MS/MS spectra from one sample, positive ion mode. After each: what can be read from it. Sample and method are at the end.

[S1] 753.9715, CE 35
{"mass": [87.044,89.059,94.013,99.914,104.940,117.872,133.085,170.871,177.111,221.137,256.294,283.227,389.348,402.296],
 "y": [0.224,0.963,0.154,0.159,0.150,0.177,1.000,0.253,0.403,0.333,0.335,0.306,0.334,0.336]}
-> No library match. No formula scored well. The spectrum may be mixed. tR 1.5 min.

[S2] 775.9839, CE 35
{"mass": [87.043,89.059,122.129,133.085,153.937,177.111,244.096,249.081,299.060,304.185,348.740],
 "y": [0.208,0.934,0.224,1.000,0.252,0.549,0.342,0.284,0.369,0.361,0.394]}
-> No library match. No formula scored well. The spectrum may be mixed. tR 1.6 min.

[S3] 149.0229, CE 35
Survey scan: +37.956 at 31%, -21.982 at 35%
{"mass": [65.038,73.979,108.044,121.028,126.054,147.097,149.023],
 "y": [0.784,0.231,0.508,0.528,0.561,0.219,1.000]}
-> Assigned ions: 121.028 C7H5O2+, 65.038 C5H5+. Ion formula C8H5O3+; adduct and structure open. tR 1.5 min.

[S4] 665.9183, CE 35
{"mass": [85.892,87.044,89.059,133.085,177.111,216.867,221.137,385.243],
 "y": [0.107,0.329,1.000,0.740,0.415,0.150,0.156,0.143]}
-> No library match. No formula scored well. The spectrum may be mixed. tR 1.5 min.

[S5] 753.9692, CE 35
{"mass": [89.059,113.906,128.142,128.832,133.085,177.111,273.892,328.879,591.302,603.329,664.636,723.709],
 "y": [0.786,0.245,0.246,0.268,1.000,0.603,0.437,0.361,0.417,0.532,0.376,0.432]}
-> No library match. No formula scored well. The spectrum may be mixed. tR 1.5 min.

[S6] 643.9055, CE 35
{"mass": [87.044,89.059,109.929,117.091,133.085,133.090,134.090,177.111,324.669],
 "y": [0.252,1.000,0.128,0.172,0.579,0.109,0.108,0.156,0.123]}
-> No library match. No formula scored well. The spectrum may be mixed. tR 1.5 min.

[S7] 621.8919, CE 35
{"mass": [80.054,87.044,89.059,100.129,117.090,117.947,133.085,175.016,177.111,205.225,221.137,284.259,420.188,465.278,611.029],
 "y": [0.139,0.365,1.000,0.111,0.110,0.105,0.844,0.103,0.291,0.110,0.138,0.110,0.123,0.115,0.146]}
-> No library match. No formula scored well. The spectrum may be mixed. tR 1.5 min.

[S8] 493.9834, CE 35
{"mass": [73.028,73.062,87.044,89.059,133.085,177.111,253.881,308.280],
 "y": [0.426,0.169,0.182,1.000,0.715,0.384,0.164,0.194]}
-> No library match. No formula scored well. The spectrum may be mixed. tR 1.6 min.

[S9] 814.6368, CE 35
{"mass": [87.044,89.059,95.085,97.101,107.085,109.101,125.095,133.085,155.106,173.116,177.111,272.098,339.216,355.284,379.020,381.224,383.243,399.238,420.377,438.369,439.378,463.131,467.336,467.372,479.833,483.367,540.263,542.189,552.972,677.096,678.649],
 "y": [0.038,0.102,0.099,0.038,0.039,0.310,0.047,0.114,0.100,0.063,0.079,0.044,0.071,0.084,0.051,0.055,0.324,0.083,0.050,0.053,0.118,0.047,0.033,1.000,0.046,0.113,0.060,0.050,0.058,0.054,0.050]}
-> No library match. No formula scored well. The spectrum may be mixed. tR 1.6 min.

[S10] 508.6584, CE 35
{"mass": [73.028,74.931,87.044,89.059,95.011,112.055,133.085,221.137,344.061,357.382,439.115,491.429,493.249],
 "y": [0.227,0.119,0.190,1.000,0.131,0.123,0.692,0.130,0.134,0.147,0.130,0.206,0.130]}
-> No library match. No formula scored well. The spectrum may be mixed. tR 1.5 min.

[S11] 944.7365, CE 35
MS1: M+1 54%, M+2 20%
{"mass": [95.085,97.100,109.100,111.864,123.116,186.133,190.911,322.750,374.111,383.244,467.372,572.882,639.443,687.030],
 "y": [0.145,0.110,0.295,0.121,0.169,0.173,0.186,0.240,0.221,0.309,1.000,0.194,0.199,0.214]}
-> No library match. No formula scored well. tR 1.6 min.

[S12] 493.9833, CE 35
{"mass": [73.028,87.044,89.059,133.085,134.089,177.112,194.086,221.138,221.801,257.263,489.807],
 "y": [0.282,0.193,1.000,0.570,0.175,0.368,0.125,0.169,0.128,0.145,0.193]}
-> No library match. No formula scored well. The spectrum may be mixed. tR 1.5 min.

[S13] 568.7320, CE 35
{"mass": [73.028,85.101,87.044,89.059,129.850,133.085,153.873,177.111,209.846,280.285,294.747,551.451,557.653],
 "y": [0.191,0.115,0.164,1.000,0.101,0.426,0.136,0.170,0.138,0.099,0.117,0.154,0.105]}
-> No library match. No formula scored well. The spectrum may be mixed. tR 1.5 min.

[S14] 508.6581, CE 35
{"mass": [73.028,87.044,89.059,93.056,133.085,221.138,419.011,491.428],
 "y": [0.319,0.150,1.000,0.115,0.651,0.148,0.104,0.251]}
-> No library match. No formula scored well. The spectrum may be mixed. tR 1.5 min.

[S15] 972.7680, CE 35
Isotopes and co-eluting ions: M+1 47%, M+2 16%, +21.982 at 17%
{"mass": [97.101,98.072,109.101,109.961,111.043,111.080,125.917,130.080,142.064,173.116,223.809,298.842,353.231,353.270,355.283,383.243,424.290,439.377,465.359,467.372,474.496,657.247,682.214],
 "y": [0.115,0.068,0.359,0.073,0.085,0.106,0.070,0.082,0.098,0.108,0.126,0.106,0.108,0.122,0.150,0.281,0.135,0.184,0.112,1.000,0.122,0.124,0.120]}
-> Ion formula probably C55H106NO12+. tR 1.6 min.

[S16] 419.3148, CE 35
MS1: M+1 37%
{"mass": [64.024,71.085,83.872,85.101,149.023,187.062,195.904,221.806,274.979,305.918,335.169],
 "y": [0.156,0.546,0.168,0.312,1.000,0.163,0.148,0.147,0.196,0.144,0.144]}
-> Ion formula C26H43O4+; adduct and structure open. Likely class: Benzene and substituted derivatives. This scan alone may not settle the call. tR 1.5 min.
Possible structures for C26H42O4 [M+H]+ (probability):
- Diisononyl phthalate, CC(C)CCCCCCOC(=O)c1ccccc1C(=O)OCCCCCCC(C)C: 11%
- Octyl decyl phthalate, CCCCCCCCCCOC(=O)c1ccccc1C(=O)OCCCCCCCC: 3%
- not listed: 86%

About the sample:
Sample origin: Homo sapiens
Instrument: Obitrap ID-X Tribrid
Study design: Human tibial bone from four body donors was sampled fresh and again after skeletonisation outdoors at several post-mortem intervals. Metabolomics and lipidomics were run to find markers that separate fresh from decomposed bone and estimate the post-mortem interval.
Time: 790 days post-mortem
Decomposition stage: Skeletonised
Material: tibial bone
Method: HILIC, positive ESI, metabolomics
Clinical group: deceased body donor
Dataset: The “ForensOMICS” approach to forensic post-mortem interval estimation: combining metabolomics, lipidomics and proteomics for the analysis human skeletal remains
